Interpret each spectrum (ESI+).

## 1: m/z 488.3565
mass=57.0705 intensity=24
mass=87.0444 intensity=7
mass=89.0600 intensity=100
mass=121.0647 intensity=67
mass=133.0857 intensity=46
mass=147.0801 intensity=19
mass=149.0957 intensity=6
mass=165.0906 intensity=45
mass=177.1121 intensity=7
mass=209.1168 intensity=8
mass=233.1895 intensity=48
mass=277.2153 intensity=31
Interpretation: [M+NH4]+ of C26H46O7; a weak lead is CC(C)(C)CC(C)(C)c1ccc(OCCOCCOCCOCCOCCOCCO)cc1 or something close to it. Class: Benzene and substituted derivatives. Estimated probability 0.53. It comes off at 1.7 min. Energy setting: 35.
Assigned peaks: 233.1895 = C16H25O+; 209.1168 = C12H17O3+; 165.0906 = C10H13O2+; 149.0957 = C10H13O+; 147.0801 = C10H11O+; 121.0647 = C8H9O+; 87.0444 = C4H7O2+; 57.0705 = C4H9+
Chance of each structure for C26H46O7 [M+NH4]+: 0.45 CC(C)(C)CC(C)(C)c1ccc(OCCOCCOCCOCCOCCOCCO)cc1; 0.55 not listed

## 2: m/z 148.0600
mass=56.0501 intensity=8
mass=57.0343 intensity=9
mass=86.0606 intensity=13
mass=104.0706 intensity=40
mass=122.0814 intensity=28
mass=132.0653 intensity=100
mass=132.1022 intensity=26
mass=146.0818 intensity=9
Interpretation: Ion C5H10NO4+, likely [M+H]+ of C5H9NO4; structure open. It comes off at 3.8 min. Energy setting: 35.

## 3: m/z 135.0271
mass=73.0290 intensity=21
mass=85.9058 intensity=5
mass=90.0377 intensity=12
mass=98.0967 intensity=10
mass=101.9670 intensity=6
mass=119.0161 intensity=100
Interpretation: Formula: undetermined. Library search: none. The spectrum may be mixed. It comes off at 5.0 min. Energy setting: 35.

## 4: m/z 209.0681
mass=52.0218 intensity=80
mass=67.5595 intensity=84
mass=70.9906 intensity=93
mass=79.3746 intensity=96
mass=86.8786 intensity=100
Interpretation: Composition C8H14KN2O2+; not identified further. This ion alone may not settle the call. Some main peaks are unassigned, so the spectrum may be mixed. It comes off at 1.1 min. Energy setting: 35.

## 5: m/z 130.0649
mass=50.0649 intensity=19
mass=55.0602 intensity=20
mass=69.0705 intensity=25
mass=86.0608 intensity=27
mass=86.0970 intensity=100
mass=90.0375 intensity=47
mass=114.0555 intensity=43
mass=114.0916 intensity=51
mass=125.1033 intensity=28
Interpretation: Small ions: 69.0705 C5H9+. Formula: undetermined. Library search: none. The spectrum may be mixed. It comes off at 2.9 min. Energy setting: 35.

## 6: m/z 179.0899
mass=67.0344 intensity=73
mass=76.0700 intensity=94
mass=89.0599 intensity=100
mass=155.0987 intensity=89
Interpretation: Tentative composition C6H12N4NaO+. This ion alone may not settle the call. Some main peaks are unassigned, so the spectrum may be mixed. It comes off at 12.6 min. Energy setting: 35.

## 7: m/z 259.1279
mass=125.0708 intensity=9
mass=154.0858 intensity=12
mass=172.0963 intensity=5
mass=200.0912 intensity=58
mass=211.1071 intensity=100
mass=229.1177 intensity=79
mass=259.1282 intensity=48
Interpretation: Tentative composition C11H19N2O5+. Estimated probability 0.83. It comes off at 2.6 min. Energy setting: 35.
Assigned peaks: 259.1282 = C11H19N2O5+ precursor; 229.1177 = C10H17N2O4+ (CH2O lost); 211.1071 = C10H15N2O3+ (CH4O2 lost); 200.0912 = C9H14NO4+ (C2H5NO lost); 172.0963 = C8H14NO3+ (C3H5NO2 lost); 154.0858 = C8H12NO2+ (C3H7NO3 lost); 125.0708 = C6H9N2O+ (C5H10O4 lost)

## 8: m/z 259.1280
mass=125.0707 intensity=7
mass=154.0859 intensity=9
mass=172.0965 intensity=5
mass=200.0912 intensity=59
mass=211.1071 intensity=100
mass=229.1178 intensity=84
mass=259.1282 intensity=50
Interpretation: Tentative composition C11H19N2O5+. Estimated probability 0.83. It comes off at 3.0 min. Energy setting: 35.
Assigned peaks: 259.1282 = C11H19N2O5+ precursor; 229.1178 = C10H17N2O4+ (CH2O lost); 211.1071 = C10H15N2O3+ (CH4O2 lost); 200.0912 = C9H14NO4+ (C2H5NO lost); 172.0965 = C8H14NO3+ (C3H5NO2 lost); 154.0859 = C8H12NO2+ (C3H7NO3 lost); 125.0707 = C6H9N2O+ (C5H10O4 lost)

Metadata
Species: Mus musculus
Instrument: Thermo Q Exactive Orbitrap
Study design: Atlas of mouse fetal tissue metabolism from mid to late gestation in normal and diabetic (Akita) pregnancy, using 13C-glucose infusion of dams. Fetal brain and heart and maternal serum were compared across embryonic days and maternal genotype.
Sample metadata: health: diabetic pregnancy (hyperglycemic); material: maternal serum; time: embryonic day 12; treatment: 13C-glucose infusion of dam for 3 hours; genotype: Akita diabetic dam
Dataset: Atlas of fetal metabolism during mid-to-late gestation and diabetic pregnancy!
